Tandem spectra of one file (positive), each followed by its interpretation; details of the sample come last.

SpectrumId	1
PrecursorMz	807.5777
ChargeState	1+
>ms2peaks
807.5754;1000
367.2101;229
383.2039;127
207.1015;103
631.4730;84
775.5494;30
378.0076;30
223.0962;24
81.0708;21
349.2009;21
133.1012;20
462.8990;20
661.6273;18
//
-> By mass alone: 133.1012 C10H13+, 81.0708 C6H9+. No confident formula. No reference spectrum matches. Retention time: 6.9 min.

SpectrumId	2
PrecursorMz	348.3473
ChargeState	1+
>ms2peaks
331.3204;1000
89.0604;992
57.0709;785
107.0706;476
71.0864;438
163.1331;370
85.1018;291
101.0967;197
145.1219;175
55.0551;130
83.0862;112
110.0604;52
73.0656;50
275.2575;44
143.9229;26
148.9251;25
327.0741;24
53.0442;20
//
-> Assigned ions: 107.0706 C4H11O3+, 57.0709 C4H9+. Ion C20H46NO3+, likely [M+NH4]+ of C20H42O3; structure open. Class: Organooxygen compounds. Retention time: 6.9 min.
Possible structures for C20H42O3 [M+NH4]+ (probability): 1-[2-(2-butoxyethoxy)ethoxy]dodecane, CCCCCCCCCCCCOCCOCCOCCCC (44%); not listed (56%)

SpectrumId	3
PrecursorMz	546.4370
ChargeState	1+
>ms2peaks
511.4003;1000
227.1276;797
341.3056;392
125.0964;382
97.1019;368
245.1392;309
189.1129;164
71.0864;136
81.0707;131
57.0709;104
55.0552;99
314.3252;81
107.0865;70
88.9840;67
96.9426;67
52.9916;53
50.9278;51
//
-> Mass differences fit H2O + NH3 to 511.4003. Assigned ions: 511.4003 C30H55O6+, 341.3056 C21H41O3+, 125.0964 C8H13O+, 97.1019 C7H13+. Ion C30H60NO7+, likely [M+NH4]+ of C30H56O7; structure open. Class: Glycerolipids. Retention time: 7.0 min.

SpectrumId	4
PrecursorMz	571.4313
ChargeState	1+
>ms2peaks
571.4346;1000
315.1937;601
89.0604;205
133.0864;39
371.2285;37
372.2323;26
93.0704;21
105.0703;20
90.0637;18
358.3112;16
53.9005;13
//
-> By mass alone: 133.0864 C6H13O3+, 89.0604 C4H9O2+. Candidate ion formulas, none certain: C31H59N2O7+, score 0.50. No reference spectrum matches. Retention time: 7.0 min.

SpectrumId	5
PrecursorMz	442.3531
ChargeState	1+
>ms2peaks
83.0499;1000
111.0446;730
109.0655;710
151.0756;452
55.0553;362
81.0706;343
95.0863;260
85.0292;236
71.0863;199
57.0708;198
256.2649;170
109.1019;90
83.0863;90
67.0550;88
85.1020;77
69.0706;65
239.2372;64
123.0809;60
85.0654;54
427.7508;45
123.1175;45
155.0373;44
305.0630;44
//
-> Assigned ions: 151.0756 C9H11O2+, 111.0446 C6H7O2+, 109.0655 C7H9O+, 83.0499 C5H7O+, 81.0706 C6H9+, 55.0553 C4H7+. Tentative composition C25H48NO5+. Retention time: 7.1 min.
Possible structures for C25H44O5 [M+NH4]+ (probability): CCCCCCCCCC(=O)OCC1(CO)CC(=CCC(C(C)C)C(C)C)C(=O)O1 (8%); CCCCCCCCCC=C1CC(CO)(COC(=O)CC(C(C)C)C(C)C)OC1=O (5%); CCCCCCCCC(=O)OCCC1(CO)CC(=CCC(C(C)C)C(C)C)C(=O)O1 (4%); not listed (83%)

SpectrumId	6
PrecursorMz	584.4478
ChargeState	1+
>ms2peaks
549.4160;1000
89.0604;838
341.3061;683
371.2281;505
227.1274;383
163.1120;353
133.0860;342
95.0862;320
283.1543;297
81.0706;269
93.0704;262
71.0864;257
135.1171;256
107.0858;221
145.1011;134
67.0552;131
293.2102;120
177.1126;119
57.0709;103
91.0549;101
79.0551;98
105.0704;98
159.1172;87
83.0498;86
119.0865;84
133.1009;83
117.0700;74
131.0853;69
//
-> By mass alone: 145.1011 C11H13+, 135.1171 C10H15+, 107.0858 C8H11+, 95.0862 C7H11+, 93.0704 C7H9+, 89.0604 C4H9O2+, 81.0706 C6H9+, 71.0864 C5H11+. No confident formula. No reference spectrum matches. Retention time: 7.1 min.

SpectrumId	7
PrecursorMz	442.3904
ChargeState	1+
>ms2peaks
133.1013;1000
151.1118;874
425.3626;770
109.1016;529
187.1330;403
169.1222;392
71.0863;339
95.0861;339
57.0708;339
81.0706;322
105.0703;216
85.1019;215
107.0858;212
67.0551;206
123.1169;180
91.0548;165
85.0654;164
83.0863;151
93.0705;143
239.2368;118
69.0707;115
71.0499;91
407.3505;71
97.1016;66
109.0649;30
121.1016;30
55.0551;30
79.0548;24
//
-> Main product ions: 151.1118 C10H15O+, 133.1013 C10H13+. Tentative composition C26H52NO4+. Retention time: 7.2 min.

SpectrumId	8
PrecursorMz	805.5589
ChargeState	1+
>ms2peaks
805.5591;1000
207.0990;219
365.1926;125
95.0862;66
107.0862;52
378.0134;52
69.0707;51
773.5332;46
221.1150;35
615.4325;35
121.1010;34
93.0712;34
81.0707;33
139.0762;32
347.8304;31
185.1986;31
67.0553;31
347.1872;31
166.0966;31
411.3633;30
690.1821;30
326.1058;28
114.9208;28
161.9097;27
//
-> Mass differences fit CH4O to 773.5332. By mass alone: 139.0762 C8H11O2+, 121.1010 C9H13+, 107.0862 C8H11+, 95.0862 C7H11+, 81.0707 C6H9+, 69.0707 C5H9+. No confident formula. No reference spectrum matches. Retention time: 7.3 min.

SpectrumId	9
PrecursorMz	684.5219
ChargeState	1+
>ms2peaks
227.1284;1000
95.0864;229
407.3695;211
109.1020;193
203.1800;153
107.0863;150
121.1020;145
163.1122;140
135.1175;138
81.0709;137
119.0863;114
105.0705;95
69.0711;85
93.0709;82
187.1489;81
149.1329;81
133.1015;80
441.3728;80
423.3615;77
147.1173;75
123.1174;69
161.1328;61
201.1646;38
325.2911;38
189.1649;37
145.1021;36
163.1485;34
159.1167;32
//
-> By mass alone: 163.1122 C11H15O+, 135.1175 C10H15+, 121.1020 C9H13+, 119.0863 C9H11+, 109.1020 C8H13+, 107.0863 C8H11+, 95.0864 C7H11+, 81.0709 C6H9+. Candidate ion formulas, none certain: C42H70NO6+, score 0.25. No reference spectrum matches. Retention time: 7.3 min.

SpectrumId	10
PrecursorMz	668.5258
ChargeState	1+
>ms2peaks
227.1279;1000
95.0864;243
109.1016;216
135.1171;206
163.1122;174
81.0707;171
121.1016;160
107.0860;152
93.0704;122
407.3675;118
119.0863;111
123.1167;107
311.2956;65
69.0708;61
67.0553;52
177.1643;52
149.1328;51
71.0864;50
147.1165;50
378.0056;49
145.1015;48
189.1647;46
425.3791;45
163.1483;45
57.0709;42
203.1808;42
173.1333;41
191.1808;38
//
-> Candidate ion formulas, none certain: C42H70NO5+, score 0.80. Top candidate: [M+NH4]+ of C42H66O5. Assuming C42H70NO5+: fragment formulas: 227.1279 C12H19O4+, 95.0864 C7H11+. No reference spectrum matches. Retention time: 7.3 min.

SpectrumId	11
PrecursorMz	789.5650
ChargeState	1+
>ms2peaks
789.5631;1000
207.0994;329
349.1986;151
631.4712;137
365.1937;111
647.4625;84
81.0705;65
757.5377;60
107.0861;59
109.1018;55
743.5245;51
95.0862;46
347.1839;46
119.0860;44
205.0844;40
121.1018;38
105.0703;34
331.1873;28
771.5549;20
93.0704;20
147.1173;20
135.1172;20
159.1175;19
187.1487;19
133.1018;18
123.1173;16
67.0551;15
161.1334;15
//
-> Mass differences fit C2H6O to 743.5245. Fragments: 349.1986 C18H30NaO5+, 207.0994 C10H16NaO3+. Tentative composition C48H78NaO7+. Retention time: 7.3 min.

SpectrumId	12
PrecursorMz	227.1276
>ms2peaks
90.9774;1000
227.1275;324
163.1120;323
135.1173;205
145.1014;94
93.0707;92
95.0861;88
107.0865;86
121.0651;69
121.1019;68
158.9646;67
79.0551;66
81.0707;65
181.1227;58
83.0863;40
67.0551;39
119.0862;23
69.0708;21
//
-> Mass differences fit CH2O2 + H2O to 163.1120. Main product ions: 163.1120 C11H15O+, 145.1014 C11H13+, 135.1173 C10H15+, 107.0865 C8H11+, 95.0861 C7H11+, 93.0707 C7H9+. Ion C12H19O4+, likely [M+H]+ of C12H18O4; structure open. Much of the strong signal is not assigned to this ion. Retention time: 7.3 min.

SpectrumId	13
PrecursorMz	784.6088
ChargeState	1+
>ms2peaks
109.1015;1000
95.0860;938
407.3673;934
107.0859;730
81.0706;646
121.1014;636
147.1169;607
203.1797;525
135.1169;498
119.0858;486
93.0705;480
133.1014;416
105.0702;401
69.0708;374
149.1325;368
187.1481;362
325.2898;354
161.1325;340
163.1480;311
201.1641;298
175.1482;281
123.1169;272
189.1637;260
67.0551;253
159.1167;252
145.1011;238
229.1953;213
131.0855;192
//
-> By mass alone: 147.1169 C11H15+, 135.1169 C10H15+, 121.1014 C9H13+, 119.0858 C9H11+, 109.1015 C8H13+, 107.0859 C8H11+, 95.0860 C7H11+, 81.0706 C6H9+. No confident formula. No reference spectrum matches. Retention time: 7.4 min.

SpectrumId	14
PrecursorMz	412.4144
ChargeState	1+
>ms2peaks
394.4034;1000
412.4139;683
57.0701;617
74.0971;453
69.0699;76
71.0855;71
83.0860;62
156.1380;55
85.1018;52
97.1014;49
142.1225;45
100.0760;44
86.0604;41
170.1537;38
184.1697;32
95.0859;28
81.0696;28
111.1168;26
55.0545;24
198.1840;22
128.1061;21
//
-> By mass alone: 85.1018 C6H13+, 83.0860 C6H11+, 74.0971 C4H12N+, 71.0855 C5H11+, 69.0699 C5H9+, 57.0701 C4H9+. No confident formula. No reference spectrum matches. Retention time: 7.4 min.

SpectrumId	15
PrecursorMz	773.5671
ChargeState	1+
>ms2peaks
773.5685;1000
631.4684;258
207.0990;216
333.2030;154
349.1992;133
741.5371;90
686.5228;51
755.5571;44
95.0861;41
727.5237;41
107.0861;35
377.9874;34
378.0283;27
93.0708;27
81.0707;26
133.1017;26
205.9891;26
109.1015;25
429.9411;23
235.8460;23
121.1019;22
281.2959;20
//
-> Mass differences fit H2O to 755.5571. Tentative composition C48H78NaO6+. Another ion of the same compound would help confirm this. Retention time: 7.5 min.

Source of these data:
Source: Solanum melongena
MS platform: Q Exactive
Method: Q Exactive, reverse phase C18, ESI positive
Material: leaves
Extract: ethyl acetate (100%)
Title: sdiv ecometabolomics toydataset
Tags: ecometabolomics
MassIVE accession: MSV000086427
